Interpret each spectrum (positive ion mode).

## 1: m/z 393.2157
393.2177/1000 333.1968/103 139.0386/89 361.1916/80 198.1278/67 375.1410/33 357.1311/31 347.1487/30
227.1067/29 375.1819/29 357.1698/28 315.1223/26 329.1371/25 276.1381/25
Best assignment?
Ion formula probably C24H29N2O3+. This scan alone may not settle the call. RT 6.0 min.

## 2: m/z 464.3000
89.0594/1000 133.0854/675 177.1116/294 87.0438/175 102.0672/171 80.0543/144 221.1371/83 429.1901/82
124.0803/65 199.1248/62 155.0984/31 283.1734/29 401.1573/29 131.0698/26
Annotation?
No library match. Formula candidates: C26H42NO6+ (63% of fragment height). Low-mass fragments fit 133.0854 C6H13O3+, 89.0594 C4H9O2+, 87.0438 C4H7O2+. Often a marker: 133.0854 (polyethylene glycol unit), 89.0594 (polyethylene glycol unit); isomers are possible. RT 6.0 min.

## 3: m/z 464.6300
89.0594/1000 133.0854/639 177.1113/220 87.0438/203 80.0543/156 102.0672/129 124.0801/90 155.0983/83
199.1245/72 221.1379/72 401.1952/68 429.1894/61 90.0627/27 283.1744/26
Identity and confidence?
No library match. No confident formula. Low-mass fragments fit 133.0854 C6H13O3+, 89.0594 C4H9O2+, 87.0438 C4H7O2+. Often a marker: 133.0854 (polyethylene glycol unit), 89.0594 (polyethylene glycol unit); isomers are possible. RT 6.0 min.

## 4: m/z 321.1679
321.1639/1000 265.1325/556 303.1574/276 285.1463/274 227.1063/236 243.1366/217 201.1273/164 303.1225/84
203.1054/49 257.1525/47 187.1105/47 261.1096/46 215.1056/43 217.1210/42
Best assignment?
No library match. No confident formula. Losses from the precursor: H2O to 303.1574, 2 H2O to 285.1463. RT 6.1 min.

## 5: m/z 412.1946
377.1586/1000[C20H25O7+] 331.1546/471 359.1480/390[C20H23O6+] 349.1639/384[C19H25O6+] 395.1693/377[C20H27O8+] 317.1364/312[C18H21O5+] 313.1425/284[C19H21O4+] 299.1267/238[C18H19O4+]
349.1271/217[C18H21O7+] 331.1880/155 257.1170/135 215.1056/131[C14H15O2+] 341.1375/130[C20H21O5+] 257.1521/126[C17H21O2+]
Annotation?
Ion C20H30NO8+, likely [M+NH4]+ of C20H26O8; structure open. This scan alone may not settle the call. Estimated probability 0.92. RT 6.1 min.

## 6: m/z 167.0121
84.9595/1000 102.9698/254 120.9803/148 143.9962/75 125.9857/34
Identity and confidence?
Reads as inorganic or metal-containing ion. Estimated probability 0.80. RT 6.1 min.

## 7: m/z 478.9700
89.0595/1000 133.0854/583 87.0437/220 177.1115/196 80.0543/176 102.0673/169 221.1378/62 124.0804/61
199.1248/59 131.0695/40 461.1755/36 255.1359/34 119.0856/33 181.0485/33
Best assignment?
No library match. No confident formula. Low-mass fragments fit 133.0854 C6H13O3+, 89.0595 C4H9O2+, 87.0437 C4H7O2+. Often a marker: 133.0854 (polyethylene glycol unit), 89.0595 (polyethylene glycol unit); isomers are possible. RT 6.1 min.

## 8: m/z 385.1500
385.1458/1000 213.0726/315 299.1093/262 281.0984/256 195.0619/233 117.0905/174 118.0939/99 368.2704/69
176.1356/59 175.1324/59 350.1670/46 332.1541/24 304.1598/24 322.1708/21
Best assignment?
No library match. No confident formula. Low-mass fragments fit 117.0905 C6H13O2+. RT 6.1 min.

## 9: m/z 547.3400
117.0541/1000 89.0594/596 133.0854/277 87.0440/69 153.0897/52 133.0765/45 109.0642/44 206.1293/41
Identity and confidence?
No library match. No confident formula. Low-mass fragments fit 133.0854 C6H13O3+, 117.0541 C5H9O3+, 89.0594 C4H9O2+, 87.0440 C4H7O2+. Often a marker: 133.0854 (polyethylene glycol unit), 89.0594 (polyethylene glycol unit); isomers are possible. RT 6.1 min.

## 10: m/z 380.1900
87.0438/1000[C4H7O2+] 155.0697/849[C8H11O3+] 173.0802/486[C8H13O4+] 191.0907/362[C8H15O5+] 259.1163/303[C12H19O6+] 105.0542/228[C4H9O3+] 277.1271/128[C12H21O7+] 241.1058/59
363.1831/55 345.1328/42 345.1664/40 363.1425/34 299.1638/27 317.1723/26
Annotation?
[M+NH4]+ of C16H26O9, probably CC(O)CC(=O)OC(C)CC(=O)OC(C)CC(=O)OC(C)CC(=O)O. Estimated probability 0.71. RT 6.1 min.
Candidates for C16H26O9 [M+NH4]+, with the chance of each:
- CC(O)CC(=O)OC(C)CC(=O)OC(C)CC(=O)OC(C)CC(=O)O 0.71
- not listed 0.29

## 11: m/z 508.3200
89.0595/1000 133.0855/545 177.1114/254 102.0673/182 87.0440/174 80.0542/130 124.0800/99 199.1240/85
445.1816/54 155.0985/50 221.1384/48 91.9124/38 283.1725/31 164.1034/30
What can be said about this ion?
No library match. No confident formula. Low-mass fragments fit 133.0855 C6H13O3+, 89.0595 C4H9O2+, 87.0440 C4H7O2+. Often a marker: 133.0855 (polyethylene glycol unit), 89.0595 (polyethylene glycol unit); isomers are possible. RT 6.2 min.

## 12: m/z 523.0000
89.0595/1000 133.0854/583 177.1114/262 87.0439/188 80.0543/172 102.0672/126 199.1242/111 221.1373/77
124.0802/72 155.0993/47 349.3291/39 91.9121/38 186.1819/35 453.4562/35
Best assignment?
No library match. No confident formula. Low-mass fragments fit 133.0854 C6H13O3+, 89.0595 C4H9O2+, 87.0439 C4H7O2+. Often a marker: 133.0854 (polyethylene glycol unit), 89.0595 (polyethylene glycol unit); isomers are possible. RT 6.2 min.

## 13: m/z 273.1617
125.1069/1000[C7H13N2+] 207.1848/656[C13H23N2+] 83.0853/195[C6H11+] 273.1626/100[C13H25N2O2S+ precursor] 209.2001/35
What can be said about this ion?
Ion formula probably C13H25N2O2S+. Estimated probability 0.64. RT 6.3 min.
Candidates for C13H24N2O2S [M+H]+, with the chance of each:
- (cyclohexylamino)-cyclohexyliminomethanesulfinic acid, O=S(O)C(=NC1CCCCC1)NC1CCCCC1 0.42
- not listed 0.58

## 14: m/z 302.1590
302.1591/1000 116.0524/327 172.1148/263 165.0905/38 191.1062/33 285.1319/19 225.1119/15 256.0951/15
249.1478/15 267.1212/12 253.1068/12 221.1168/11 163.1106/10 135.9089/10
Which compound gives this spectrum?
Ion formula probably C14H24NO6+. This scan alone may not settle the call. RT 6.8 min.

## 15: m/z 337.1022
337.1020/1000[C16H21N2O2S2+ precursor] 167.9931/666[C7H6NS2+] 320.0760/540[C16H18NO2S2+] 107.0852/79[C8H11+] 302.0640/78 135.0799/60[C9H11O+] 79.0540/51[C6H7+] 274.0704/39[C15H16NS2+]
207.9873/36[C9H6NOS2+] 319.1495/19 153.0904/19 166.9855/18 319.0905/17 292.0805/17
Best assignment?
Ion C16H21N2O2S2+, likely [M+H]+ of C16H20N2O2S2; structure open. Estimated probability 0.86. RT 6.8 min.
Candidates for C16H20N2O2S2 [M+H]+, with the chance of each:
- NC(=O)CCCCCCC(=O)CSc1nc2ccccc2s1 (in silico) 0.18
- not listed 0.82

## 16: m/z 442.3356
117.0905/1000[C6H13O2+] 175.1322/383[C9H19O3+] 425.3091/122[C21H45O8+] 233.1738/106[C12H25O4+] 115.0749/68[C6H11O2+] 251.1841/47[C12H27O5+] 99.0800/41[C6H11O+] 101.0957/37
Identity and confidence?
[M+NH4]+ of C21H44O8, probably PPG (7), CC(O)COC(C)COC(C)COC(C)COC(C)COC(C)COC(C)CO. Class: Organooxygen compounds. Estimated probability 0.76. RT 7.0 min.
Candidates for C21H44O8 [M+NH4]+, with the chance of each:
- PPG (7), CC(O)COC(C)COC(C)COC(C)COC(C)COC(C)COC(C)CO 0.76
- CC(O)COCC(C)OCC(C)OCC(C)OCC(C)OCC(C)OCC(C)O 0.04
- not listed 0.20

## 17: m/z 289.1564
207.0791/1000[C7H15N2O3S+] 289.1572/956[C13H25N2O3S+ precursor] 125.0011/927 125.1071/251[C7H13N2+] 83.0853/206[C6H11+] 207.1837/37
What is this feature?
Ion formula probably C13H25N2O3S+. Estimated probability 0.67. RT 7.1 min.
Candidates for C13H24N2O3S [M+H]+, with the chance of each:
- (cyclohexylamino)-cyclohexyliminomethanesulfonic acid, O=S(=O)(O)C(=NC1CCCCC1)NC1CCCCC1 0.46
- not listed 0.54

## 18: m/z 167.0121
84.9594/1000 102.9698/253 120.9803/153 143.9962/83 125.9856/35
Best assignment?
Reads as inorganic or metal-containing ion. Estimated probability 0.80. RT 7.2 min.

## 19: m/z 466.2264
155.0697/1000[C8H11O3+] 87.0438/645[C4H7O2+] 173.0802/329[C8H13O4+] 259.1165/315[C12H19O6+] 191.0905/195[C8H15O5+] 277.1270/147[C12H21O7+] 105.0543/134[C4H9O3+] 241.1055/90[C12H17O5+]
345.1542/72[C16H25O8+] 363.1645/38
Annotation?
[M+NH4]+ of C20H32O11, probably CC(O)CC(=O)OC(C)CC(=O)OC(C)CC(=O)OC(C)CC(=O)OC(C)CC(=O)O. Estimated probability 0.74. RT 7.2 min.
Candidates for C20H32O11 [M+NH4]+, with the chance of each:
- CC(O)CC(=O)OC(C)CC(=O)OC(C)CC(=O)OC(C)CC(=O)OC(C)CC(=O)O 0.74
- not listed 0.26

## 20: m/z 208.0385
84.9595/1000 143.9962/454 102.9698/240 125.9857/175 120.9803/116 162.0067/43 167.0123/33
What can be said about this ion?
Reads as calcium adduct ion (CaC7H10N3O2+). Estimated probability 0.80. RT 7.2 min.

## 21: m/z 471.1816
471.1815/1000[C20H32NaO11+ precursor] 281.0980/439[C12H18NaO6+] 195.0619/285[C8H12NaO4+] 299.1086/284[C12H20NaO7+] 367.1350/215[C16H24NaO8+] 213.0725/178[C8H14NaO5+] 385.1454/163[C16H26NaO9+] 127.0358/10
Best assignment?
[M+Na]+ of C20H32O11, probably CC(O)CC(=O)OC(C)CC(=O)OC(C)CC(=O)OC(C)CC(=O)OC(C)CC(=O)O. Estimated probability 0.78. RT 7.2 min.
Candidates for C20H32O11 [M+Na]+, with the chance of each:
- CC(O)CC(=O)OC(C)CC(=O)OC(C)CC(=O)OC(C)CC(=O)OC(C)CC(=O)O 0.78
- not listed 0.22

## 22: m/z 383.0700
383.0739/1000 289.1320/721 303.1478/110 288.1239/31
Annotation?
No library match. Formula candidates: C21H17Cl2N2O+ (69% of fragment height). RT 7.2 min.

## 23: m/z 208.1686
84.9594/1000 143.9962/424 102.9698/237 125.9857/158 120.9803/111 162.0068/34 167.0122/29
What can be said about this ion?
Ion formula probably C13H22NO+. This ion alone may not settle the call. Some main peaks are unassigned, so the spectrum may be mixed. RT 7.4 min.

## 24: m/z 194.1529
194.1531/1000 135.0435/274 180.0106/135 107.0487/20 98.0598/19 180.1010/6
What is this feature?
Ion formula probably C12H20NO+. RT 7.4 min.

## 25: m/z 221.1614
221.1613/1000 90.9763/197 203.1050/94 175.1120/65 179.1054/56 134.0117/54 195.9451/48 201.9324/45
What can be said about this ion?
Ion formula C11H22N2NaO+; adduct and structure open. This ion alone may not settle the call. RT 7.4 min.

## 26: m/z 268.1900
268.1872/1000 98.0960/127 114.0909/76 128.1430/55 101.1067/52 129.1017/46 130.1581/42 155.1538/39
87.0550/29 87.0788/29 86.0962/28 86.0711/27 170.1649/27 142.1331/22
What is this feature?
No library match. Formula candidates: C15H26NO3+ (42% of fragment height). Low-mass fragments fit 130.1581 C8H20N+, 128.1430 C8H18N+, 114.0909 C6H12NO+, 101.1067 C5H13N2+, 98.0960 C6H12N+, 86.0962 C5H12N+. Often a marker: 86.0962 (leucine or isoleucine immonium); isomers are possible. RT 7.6 min.

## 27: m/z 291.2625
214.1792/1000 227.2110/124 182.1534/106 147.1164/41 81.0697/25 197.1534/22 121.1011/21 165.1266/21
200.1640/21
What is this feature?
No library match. Formula candidates: C15H35N2O3+ (66% of fragment height). RT 7.6 min.

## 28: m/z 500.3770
117.0904/1000[C6H13O2+] 175.1321/433[C9H19O3+] 233.1738/155[C12H25O4+] 115.0748/104[C6H11O2+] 483.3509/65[C24H51O9+] 99.0799/45[C6H11O+] 101.0957/39 291.2152/28
309.2250/28 447.3444/26 251.1845/21
Best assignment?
[M+NH4]+ of C24H50O9, probably PPG (8), CC(O)COC(C)COC(C)COC(C)COC(C)COC(C)COC(C)COC(C)CO. Estimated probability 0.77. RT 7.7 min.
Candidates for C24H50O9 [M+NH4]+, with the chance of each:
- PPG (8), CC(O)COC(C)COC(C)COC(C)COC(C)COC(C)COC(C)COC(C)CO 0.77
- OCCCOCCCOCCCOCCCOCCCOCCCOCCCOCCCO 0.05
- CC(O)COC(C)COC(C)COC(C)COCC(C)OCC(C)OCC(C)OCC(C)O 0.04
- not listed 0.14

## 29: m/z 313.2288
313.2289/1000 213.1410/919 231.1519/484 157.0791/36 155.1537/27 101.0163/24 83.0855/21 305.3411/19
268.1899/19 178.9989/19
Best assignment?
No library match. Formula candidates: C17H33N2OS+ (85% of fragment height). If right, neutral C17H32N2OS, [M+H]+. Under C17H33N2OS+: assigned ions: 231.1519 C11H23N2OS+, 213.1410 C11H21N2S+. RT 7.7 min.

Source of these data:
Source given for the study: environmental samples
Acquired on: Q Exactive
Study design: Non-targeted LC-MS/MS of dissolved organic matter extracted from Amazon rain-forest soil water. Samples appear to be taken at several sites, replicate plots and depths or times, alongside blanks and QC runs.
Extract: solid phase extraction (PPL), methanol
Method: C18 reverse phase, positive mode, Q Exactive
Setting: Amazon rain-forest soil
Material: soil dissolved organic matter
Title: Soil DOM
Tags: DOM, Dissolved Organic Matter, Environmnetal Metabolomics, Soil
